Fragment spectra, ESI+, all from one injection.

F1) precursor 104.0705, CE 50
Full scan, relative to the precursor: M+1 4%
56.049 (999)(C3H6N+) 57.033 (57)(C3H5O+) 58.065 (67)(C3H8N+) 61.011 (531) 65.988 (28) 74.060 (54)(C3H8NO+) 104.070 (70)(precursor)
Call: Likely formula C4H9NO2 ([M+H]+, ion C4H10NO2+). Confidence 0.86. It comes off at 981 s.
Possible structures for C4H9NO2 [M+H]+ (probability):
- (3-aminooxetan-3-yl)methanol, NC1(CO)COC1 (0.11)
- something else (0.89)

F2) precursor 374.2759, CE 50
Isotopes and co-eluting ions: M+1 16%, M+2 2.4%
51.924 (22) 70.880 (24) 72.081 (123)(C4H10N+) 82.065 (25) 84.081 (999)(C5H10N+) 101.108 (33) 120.956 (28) 129.102 (561)(C6H13N2O+) 130.086 (76)(C6H12NO2+) 147.113 (101)(C6H15N2O2+) 246.181 (36)
Call: [M+H]+ of C17H35N5O4; a weak lead is lysylvalyllysine, CC(C)C(NC(=O)C(N)CCCCN)C(=O)NC(CCCCN)C(=O)O or something close to it. Class: Polypeptides. Confidence 0.52. It comes off at 981 s.
Possible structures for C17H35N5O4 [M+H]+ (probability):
- lysylvalyllysine, CC(C)C(NC(=O)C(N)CCCCN)C(=O)NC(CCCCN)C(=O)O (0.52)
- something else (0.48)

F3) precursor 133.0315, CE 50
44.979 (242)(CHS+) 53.039 (81)(C4H5+) 57.034 (90)(C3H5O+) 58.995 (140)(C2H3S+) 61.011 (905)(C2H5S+) 75.026 (82)(C3H7S+) 84.943 (51) 85.011 (65)(C4H5S+) 85.029 (97)(C4H5O2+) 86.096 (64) 87.026 (999)(C4H7S+) 87.100 (309) 105.001 (60)(C3H5O2S+) 133.031 (264)(precursor)
Call: Likely formula C5H8O2S ([M+H]+, ion C5H9O2S+). Confidence 0.73. The spectrum may be mixed. It comes off at 980 s.
Possible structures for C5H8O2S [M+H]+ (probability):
- 3-methylsulfanyloxolan-2-one, CSC1CCOC1=O (0.19)
- something else (0.81)

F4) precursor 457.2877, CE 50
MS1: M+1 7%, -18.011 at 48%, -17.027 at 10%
68.888 (146) 70.065 (999)(C4H8N+) 84.081 (936)(C5H10N+) 127.086 (270)(C6H11N2O+) 130.968 (155) 457.289 (407)(precursor)
Call: Ion formula probably C19H37N8O5+. Confidence 0.68. It comes off at 981 s.

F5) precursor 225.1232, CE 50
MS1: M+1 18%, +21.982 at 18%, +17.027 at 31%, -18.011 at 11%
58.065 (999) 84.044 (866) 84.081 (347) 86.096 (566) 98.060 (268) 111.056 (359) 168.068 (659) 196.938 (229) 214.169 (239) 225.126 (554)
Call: Small ions: 111.056 C5H7N2O+, 98.060 C5H8NO+, 86.096 C5H12N+, 84.081 C5H10N+, 84.044 C4H6NO+, 58.065 C3H8N+. Formula: undetermined. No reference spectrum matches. It comes off at 981 s.

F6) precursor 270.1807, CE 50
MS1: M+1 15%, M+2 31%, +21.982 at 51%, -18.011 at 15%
84.081 (942)(C5H10N+) 86.097 (805)(C5H12N+) 225.160 (999)(C12H21N2O2+)
Call: Ion formula C13H24N3O3+; adduct and structure open. Class: Carboxylic acids and derivatives. A better scan would help confirm this. Confidence 0.92. It comes off at 980 s.

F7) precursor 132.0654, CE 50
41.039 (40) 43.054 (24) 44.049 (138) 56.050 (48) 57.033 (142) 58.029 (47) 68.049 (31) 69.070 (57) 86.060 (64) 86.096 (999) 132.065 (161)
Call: Ion formula C5H10NO3+; adduct and structure open. Much of the strong signal is not assigned to this ion. The spectrum may be mixed. It comes off at 982 s.

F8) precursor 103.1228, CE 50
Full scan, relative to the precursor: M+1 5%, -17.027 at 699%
69.070 (79) 77.007 (42) 77.038 (42) 86.096 (999)(C5H12N+)
Call: [M+H]+ of C5H14N2, probably Cadaverine, NCCCCCN. Class: Organonitrogen compounds. Confidence 0.86. It comes off at 980 s.
Possible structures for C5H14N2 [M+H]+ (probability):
- Cadaverine, NCCCCCN (0.86)
- something else (0.14)

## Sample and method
Sample origin: Escherichia coli
Acquired on: Thermo Orbitrap Exploris 240
Treatment: untreated growth control
Time: 4 h
Material: culture supernatant
Strain: clinical isolate
Dataset: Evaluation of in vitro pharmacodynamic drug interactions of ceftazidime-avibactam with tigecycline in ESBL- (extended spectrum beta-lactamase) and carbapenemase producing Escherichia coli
